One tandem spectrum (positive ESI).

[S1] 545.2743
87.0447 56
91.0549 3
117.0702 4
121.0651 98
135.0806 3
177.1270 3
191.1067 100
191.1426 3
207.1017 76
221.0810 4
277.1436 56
Ion formula probably C30H41O9+. Eluted at 421 s.
Peak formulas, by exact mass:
- m/z 277.1436 C16H21O4+
- m/z 207.1017 C12H15O3+
- m/z 191.1067 C12H15O2+
- m/z 121.0651 C8H9O+
- m/z 117.0702 C9H9+
- m/z 87.0447 C4H7O2+

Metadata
Instrument: Q-Exactive
Run type: pooled QC
Study: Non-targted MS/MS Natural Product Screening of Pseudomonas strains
